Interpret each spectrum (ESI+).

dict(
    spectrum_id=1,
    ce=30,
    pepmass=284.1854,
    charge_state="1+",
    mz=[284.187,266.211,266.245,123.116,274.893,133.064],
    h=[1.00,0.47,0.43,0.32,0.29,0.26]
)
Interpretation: Best ion formula, uncertain: C15H26NO4+. A better scan would help confirm this. The spectrum may be mixed. It comes off at 0.9 min.

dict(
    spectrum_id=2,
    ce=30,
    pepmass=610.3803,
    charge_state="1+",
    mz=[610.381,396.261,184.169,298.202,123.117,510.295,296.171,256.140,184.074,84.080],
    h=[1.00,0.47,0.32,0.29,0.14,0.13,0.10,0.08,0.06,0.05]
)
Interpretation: Best ion formula, uncertain: C26H58NO14+. What was isolated is the M+2 isotope of that ion. It comes off at 0.9 min.

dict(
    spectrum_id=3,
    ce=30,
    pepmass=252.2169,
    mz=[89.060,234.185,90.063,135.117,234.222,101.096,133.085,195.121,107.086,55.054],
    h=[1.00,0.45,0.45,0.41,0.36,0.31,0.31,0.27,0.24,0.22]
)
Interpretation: No formula scored well. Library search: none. It comes off at 0.9 min.

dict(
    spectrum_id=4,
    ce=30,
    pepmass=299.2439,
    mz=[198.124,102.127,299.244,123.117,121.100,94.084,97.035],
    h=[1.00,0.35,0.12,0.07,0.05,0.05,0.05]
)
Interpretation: Ranked ion formulas (unconfirmed): C15H31N4O2+ 0.78. If right, neutral C15H30N4O2, [M+H]+. If C15H31N4O2+: assigned ions: 198.124 C9H16N3O2+, 123.117 C9H15+, 121.100 C9H13+, 102.127 C6H16N+. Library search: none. The spectrum may be mixed. It comes off at 0.9 min.

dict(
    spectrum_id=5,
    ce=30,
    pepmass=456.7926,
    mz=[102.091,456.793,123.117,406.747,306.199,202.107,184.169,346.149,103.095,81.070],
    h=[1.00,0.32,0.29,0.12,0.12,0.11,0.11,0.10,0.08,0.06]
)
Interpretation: Fragments with one fitting formula: 123.117 C9H15+, 102.091 C5H12NO+, 81.070 C6H9+. No formula scored well. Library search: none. The spectrum may be mixed. It comes off at 0.9 min.

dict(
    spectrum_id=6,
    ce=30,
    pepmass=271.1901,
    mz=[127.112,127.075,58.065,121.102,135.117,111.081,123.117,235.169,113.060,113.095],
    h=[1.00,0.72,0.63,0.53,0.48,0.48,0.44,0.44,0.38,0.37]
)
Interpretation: Best ion formula, uncertain: C15H27O4+. The spectrum may be mixed. It comes off at 0.9 min.
Peak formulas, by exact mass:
- 111.081: C7H11O+
- 113.060: C6H9O2+
- 113.095: C7H13O+
- 123.117: C9H15+
- 127.075: C7H11O2+
- 127.112: C8H15O+
- 135.117: C10H15+
- 235.169: C15H23O2+ (loss of 2 H2O)

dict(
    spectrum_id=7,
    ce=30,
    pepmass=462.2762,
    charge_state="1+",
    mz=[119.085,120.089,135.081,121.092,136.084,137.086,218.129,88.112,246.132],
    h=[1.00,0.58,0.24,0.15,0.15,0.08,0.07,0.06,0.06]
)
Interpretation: Fragments with one fitting formula: 119.085 C9H11+, 88.112 C5H14N+. No formula scored well. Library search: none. It comes off at 0.9 min.

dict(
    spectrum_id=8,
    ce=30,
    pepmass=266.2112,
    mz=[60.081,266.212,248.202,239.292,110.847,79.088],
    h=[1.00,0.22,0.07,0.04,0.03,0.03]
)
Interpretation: Best ion formula, uncertain: C16H28NO2+. The spectrum may be mixed. It comes off at 0.9 min.
Peak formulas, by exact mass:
- 60.081: C3H10N+
- 266.212: precursor

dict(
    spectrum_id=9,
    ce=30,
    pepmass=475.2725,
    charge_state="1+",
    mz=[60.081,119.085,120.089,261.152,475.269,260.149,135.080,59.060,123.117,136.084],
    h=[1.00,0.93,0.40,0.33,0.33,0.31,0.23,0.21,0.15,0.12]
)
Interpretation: Fragments with one fitting formula: 135.080 C9H11O+, 123.117 C9H15+, 119.085 C9H11+, 60.081 C3H10N+, 59.060 C2H7N2+. No formula scored well. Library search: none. The spectrum may be mixed. It comes off at 0.9 min.

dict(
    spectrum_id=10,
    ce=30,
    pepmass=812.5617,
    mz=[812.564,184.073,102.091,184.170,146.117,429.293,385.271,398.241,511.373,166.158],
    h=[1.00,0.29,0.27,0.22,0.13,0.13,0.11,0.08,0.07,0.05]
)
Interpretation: Fragments with one fitting formula: 146.117 C7H16NO2+, 102.091 C5H12NO+. No formula scored well. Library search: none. It comes off at 0.9 min.

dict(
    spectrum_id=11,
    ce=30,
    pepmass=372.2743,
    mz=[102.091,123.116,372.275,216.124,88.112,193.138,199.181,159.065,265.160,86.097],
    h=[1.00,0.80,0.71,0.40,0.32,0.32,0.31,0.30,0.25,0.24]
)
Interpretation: Best ion formula, uncertain: C20H38NO5+. The spectrum may be mixed. It comes off at 0.9 min.
Peak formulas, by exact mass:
- 86.097: C5H12N+
- 88.112: C5H14N+
- 102.091: C5H12NO+
- 123.116: C9H15+
- 159.065: C7H11O4+
- 216.124: C10H18NO4+
- 372.275: precursor

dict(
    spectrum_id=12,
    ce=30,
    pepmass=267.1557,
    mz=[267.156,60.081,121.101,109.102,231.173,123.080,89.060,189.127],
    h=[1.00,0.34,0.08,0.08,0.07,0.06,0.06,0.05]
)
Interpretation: Fragments with one fitting formula: 89.060 C4H9O2+, 60.081 C3H10N+. Often a marker: 89.060 (polyethylene glycol unit); isomers are possible. No formula scored well. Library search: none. The spectrum may be mixed. It comes off at 0.9 min.

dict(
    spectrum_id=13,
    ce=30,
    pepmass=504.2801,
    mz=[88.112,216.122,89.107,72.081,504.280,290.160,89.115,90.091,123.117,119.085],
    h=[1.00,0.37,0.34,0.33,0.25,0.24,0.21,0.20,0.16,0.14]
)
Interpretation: Fragments with one fitting formula: 123.117 C9H15+, 119.085 C9H11+, 90.091 C4H12NO+, 89.107 C4H13N2+, 88.112 C5H14N+, 72.081 C4H10N+. No formula scored well. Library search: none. The spectrum may be mixed. It comes off at 0.9 min.

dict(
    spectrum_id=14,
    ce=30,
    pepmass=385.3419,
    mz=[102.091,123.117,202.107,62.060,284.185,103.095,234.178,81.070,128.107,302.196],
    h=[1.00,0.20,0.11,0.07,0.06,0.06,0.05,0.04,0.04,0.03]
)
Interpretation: Best ion formula, uncertain: C22H45N2O3+. A better scan would help confirm this. The spectrum may be mixed. It comes off at 0.9 min.
Peak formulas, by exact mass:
- 62.060: C2H8NO+
- 81.070: C6H9+
- 102.091: C5H12NO+
- 123.117: C9H15+
- 128.107: C7H14NO+

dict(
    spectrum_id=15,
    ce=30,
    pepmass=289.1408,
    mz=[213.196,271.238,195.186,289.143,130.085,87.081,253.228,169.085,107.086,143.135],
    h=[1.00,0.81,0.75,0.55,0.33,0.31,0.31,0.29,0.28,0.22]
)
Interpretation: Best ion formula, uncertain: C12H26KO5+. This ion alone may not settle the call. Some main peaks are unassigned, so the spectrum may be mixed. The spectrum may be mixed. It comes off at 0.9 min.

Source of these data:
Species: Caenorhabditis elegans
MS platform: Thermo Orbitrap ID-X Tribrid
Medium: NGM plates with OP50, 51 mM NaCl
Genotype: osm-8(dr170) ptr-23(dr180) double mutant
Method: positive mode lipidomics, C18
Time: day 1 adult
Material: whole worms (day 1 adults)
This injection: sample source: C.Elegans tissue
Dataset: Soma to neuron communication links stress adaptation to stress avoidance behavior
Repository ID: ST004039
